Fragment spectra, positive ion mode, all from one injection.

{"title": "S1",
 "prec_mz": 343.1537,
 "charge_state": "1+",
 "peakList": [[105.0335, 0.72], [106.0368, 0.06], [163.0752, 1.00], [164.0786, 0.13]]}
[M+H]+ of C20H22O5; best candidate, uncertain: Di(propylene glycol) dibenzoate, CC(COCC(C)OC(=O)c1ccccc1)OC(=O)c1ccccc1. Likely class: Benzene and substituted derivatives. Estimated probability 0.61. Elutes at 5.2 min.
Fragment ions: 105.0335: C7H5O+; 163.0752: C10H11O2+
Ranked candidates for C20H22O5 [M+H]+: Di(propylene glycol) dibenzoate, CC(COCC(C)OC(=O)c1ccccc1)OC(=O)c1ccccc1 0.61; 2-(2-benzoyloxypropoxy)propyl benzoate, CC(COC(=O)c1ccccc1)OCC(C)OC(=O)c1ccccc1 0.11; 3-(3-benzoyloxypropoxy)propyl benzoate, O=C(OCCCOCCCOC(=O)c1ccccc1)c1ccccc1 0.10; 2-(1-benzoyloxypropan-2-yloxy)propyl benzoate, CC(COC(=O)c1ccccc1)OC(C)COC(=O)c1ccccc1 0.09; something else 0.09

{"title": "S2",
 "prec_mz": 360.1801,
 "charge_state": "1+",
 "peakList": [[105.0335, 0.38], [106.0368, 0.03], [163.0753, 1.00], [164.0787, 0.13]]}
[M+NH4]+ of C20H22O5; best candidate, uncertain: Di(propylene glycol) dibenzoate, CC(COCC(C)OC(=O)c1ccccc1)OC(=O)c1ccccc1. Likely class: Benzene and substituted derivatives. Estimated probability 0.63. Elutes at 5.2 min.
Fragment ions: 105.0335: C7H5O+; 163.0753: C10H11O2+
Ranked candidates for C20H22O5 [M+NH4]+: Di(propylene glycol) dibenzoate, CC(COCC(C)OC(=O)c1ccccc1)OC(=O)c1ccccc1 0.63; 2-(2-benzoyloxypropoxy)propyl benzoate, CC(COC(=O)c1ccccc1)OCC(C)OC(=O)c1ccccc1 0.14; 2-(1-benzoyloxypropan-2-yloxy)propyl benzoate, CC(COC(=O)c1ccccc1)OC(C)COC(=O)c1ccccc1 0.06; 3-(3-benzoyloxypropoxy)propyl benzoate, O=C(OCCCOCCCOC(=O)c1ccccc1)c1ccccc1 0.04; something else 0.13

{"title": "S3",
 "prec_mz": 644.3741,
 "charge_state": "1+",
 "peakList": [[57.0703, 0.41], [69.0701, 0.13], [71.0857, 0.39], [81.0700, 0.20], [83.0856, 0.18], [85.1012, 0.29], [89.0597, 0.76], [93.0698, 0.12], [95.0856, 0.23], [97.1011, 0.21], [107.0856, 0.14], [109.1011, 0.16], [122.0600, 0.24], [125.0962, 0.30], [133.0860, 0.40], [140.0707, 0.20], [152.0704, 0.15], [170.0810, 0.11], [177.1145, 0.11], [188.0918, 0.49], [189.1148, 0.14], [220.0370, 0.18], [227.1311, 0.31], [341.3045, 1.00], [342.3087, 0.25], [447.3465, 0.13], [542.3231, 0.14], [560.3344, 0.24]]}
Best ion formula, uncertain: C29H59NO12P+. Estimated probability 0.59. Elutes at 5.3 min.
Fragment ions: 57.0703: C4H9+; 69.0701: C5H9+; 71.0857: C5H11+; 81.0700: C6H9+; 83.0856: C6H11+; 85.1012: C6H13+; 89.0597: C4H9O2+; 93.0698: C7H9+; 95.0856: C7H11+; 97.1011: C7H13+; 107.0856: C8H11+; 109.1011: C8H13+; 122.0600: C7H8NO+; 133.0860: C6H13O3+; 140.0707: C7H10NO2+; 152.0704: C8H10NO2+; 170.0810: C8H12NO3+; 177.1145: C11H15NO+•; 188.0918: C8H14NO4+; 189.1148: C12H15NO+•; 220.0370: C7H11NO5P+; 227.1311: C15H17NO+•; 341.3045: C21H41O3+; 447.3465: C28H47O4+; 542.3231: C28H49NO7P+; 560.3344: C28H51NO8P+
Ranked candidates for C29H58NO12P [M+H]+: CCCCCCCCCCCCCCCCCC(=O)OCC(O)COP(=O)(O)OCCNCC1(O)OCC(O)C(O)C1O 0.15; CCCCCCCCCCCCCCCCCC(=O)OC(CO)COP(=O)(O)OCCNCC1(O)OCC(O)C(O)C1O 0.05; something else 0.80

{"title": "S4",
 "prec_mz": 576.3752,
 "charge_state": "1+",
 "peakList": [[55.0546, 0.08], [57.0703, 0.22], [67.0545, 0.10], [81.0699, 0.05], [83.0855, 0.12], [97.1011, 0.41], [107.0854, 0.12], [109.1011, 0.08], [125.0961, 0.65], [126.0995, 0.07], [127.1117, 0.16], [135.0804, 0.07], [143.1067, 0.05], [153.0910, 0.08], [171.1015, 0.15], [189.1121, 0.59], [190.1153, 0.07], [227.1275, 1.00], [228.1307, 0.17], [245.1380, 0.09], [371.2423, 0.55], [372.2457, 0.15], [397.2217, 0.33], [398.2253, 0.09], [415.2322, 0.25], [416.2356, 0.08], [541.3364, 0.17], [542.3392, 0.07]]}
Best ion formula, uncertain: C29H54NO10+. Elutes at 5.3 min.
Fragment ions: 55.0546: C4H7+; 57.0703: C4H9+; 67.0545: C5H7+; 81.0699: C6H9+; 83.0855: C6H11+; 97.1011: C7H13+; 107.0854: C8H11+; 109.1011: C8H13+; 127.1117: C8H15O+; 135.0804: C9H11O+; 143.1067: C8H15O2+; 153.0910: C9H13O2+; 171.1015: C9H15O3+; 189.1121: C9H17O4+; 227.1275: C12H19O4+; 245.1380: C12H21O5+; 371.2423: C20H35O6+; 415.2322: C21H35O8+; 541.3364: C29H49O9+

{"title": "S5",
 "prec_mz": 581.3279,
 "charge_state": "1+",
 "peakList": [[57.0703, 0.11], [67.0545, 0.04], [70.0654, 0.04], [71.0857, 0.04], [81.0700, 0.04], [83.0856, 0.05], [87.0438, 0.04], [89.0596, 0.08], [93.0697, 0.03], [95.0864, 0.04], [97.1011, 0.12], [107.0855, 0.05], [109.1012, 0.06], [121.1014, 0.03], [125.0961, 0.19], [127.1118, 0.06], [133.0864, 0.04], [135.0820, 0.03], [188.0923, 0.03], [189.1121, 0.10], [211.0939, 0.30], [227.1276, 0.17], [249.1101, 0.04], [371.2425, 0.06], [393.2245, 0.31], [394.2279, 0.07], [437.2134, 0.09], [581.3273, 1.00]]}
Fragments with one fitting formula: 133.0864 C6H13O3+, 121.1014 C9H13+, 109.1012 C8H13+, 107.0855 C8H11+, 97.1011 C7H13+, 95.0864 C7H11+, 93.0697 C7H9+, 89.0596 C4H9O2+, 87.0438 C4H7O2+, 83.0856 C6H11+, 81.0700 C6H9+, 71.0857 C5H11+, 70.0654 C4H8N+, 67.0545 C5H7+, 57.0703 C4H9+. Possible markers: 89.0596 (polyethylene glycol unit). Elutes at 5.3 min.

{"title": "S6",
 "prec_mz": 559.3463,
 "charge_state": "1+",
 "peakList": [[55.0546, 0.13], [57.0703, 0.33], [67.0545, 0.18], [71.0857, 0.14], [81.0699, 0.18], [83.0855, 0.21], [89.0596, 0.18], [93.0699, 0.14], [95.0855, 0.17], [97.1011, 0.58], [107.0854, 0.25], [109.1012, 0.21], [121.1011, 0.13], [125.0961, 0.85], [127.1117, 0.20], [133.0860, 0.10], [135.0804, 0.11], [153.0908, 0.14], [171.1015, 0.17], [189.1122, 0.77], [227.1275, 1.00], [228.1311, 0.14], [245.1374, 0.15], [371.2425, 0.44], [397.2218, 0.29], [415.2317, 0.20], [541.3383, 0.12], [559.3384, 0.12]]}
Best ion formula, uncertain: C29H51O10+. Elutes at 5.3 min.
Fragment ions: 55.0546: C4H7+; 57.0703: C4H9+; 67.0545: C5H7+; 71.0857: C5H11+; 81.0699: C6H9+; 83.0855: C6H11+; 89.0596: C4H9O2+; 93.0699: C7H9+; 95.0855: C7H11+; 97.1011: C7H13+; 107.0854: C8H11+; 109.1012: C8H13+; 121.1011: C9H13+; 127.1117: C8H15O+; 133.0860: C6H13O3+; 135.0804: C9H11O+; 153.0908: C9H13O2+; 171.1015: C9H15O3+; 189.1122: C9H17O4+; 227.1275: C12H19O4+; 245.1374: C12H21O5+; 371.2425: C20H35O6+; 397.2218: C21H33O7+; 415.2317: C21H35O8+; 541.3383: C29H49O9+

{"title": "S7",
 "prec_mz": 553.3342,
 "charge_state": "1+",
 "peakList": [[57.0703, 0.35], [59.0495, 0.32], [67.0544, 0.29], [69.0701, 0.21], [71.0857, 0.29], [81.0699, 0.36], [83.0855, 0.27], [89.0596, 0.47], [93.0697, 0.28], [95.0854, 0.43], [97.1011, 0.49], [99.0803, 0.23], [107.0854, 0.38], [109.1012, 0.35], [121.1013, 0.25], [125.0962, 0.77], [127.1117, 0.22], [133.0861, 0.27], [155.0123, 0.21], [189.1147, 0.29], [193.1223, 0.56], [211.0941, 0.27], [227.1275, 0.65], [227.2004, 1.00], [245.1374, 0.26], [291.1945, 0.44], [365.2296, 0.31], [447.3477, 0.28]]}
Best ion formula, uncertain: C28H50NaO9+. Elutes at 5.3 min.
Fragment ions: 57.0703: C4H9+; 59.0495: C3H7O+; 67.0544: C5H7+; 69.0701: C5H9+; 71.0857: C5H11+; 81.0699: C6H9+; 83.0855: C6H11+; 89.0596: C4H9O2+; 93.0697: C7H9+; 95.0854: C7H11+; 97.1011: C7H13+; 99.0803: C6H11O+; 107.0854: C8H11+; 109.1012: C8H13+; 121.1013: C9H13+; 127.1117: C8H15O+; 133.0861: C6H13O3+; 193.1223: C12H17O2+; 211.0941: C9H16NaO4+; 227.1275: C12H19O4+; 227.2004: C14H27O2+

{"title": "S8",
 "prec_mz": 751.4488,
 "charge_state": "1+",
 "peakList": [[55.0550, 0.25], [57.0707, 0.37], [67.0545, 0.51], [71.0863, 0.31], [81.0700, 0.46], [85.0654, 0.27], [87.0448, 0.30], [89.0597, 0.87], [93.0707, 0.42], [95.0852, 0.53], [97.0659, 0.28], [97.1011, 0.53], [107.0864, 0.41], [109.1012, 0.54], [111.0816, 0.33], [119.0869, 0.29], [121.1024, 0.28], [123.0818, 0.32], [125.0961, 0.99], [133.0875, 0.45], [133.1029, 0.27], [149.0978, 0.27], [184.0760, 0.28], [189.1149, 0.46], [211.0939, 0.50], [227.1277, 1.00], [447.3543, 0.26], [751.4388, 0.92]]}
Fragments with one fitting formula: 109.1012 C8H13+, 107.0864 C8H11+, 97.1011 C7H13+, 97.0659 C6H9O+, 95.0852 C7H11+, 93.0707 C7H9+, 89.0597 C4H9O2+, 87.0448 C4H7O2+, 85.0654 C5H9O+, 81.0700 C6H9+, 71.0863 C5H11+, 67.0545 C5H7+, 57.0707 C4H9+, 55.0550 C4H7+. Possible markers: 89.0597 (polyethylene glycol unit). Elutes at 5.3 min.

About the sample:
Organism: Homo sapiens
Mass spectrometer: Q Exactive
Preparation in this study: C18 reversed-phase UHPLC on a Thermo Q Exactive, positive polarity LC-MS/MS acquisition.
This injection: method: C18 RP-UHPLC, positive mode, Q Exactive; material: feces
Study: ONR HumanStudy
Keywords: Sleep
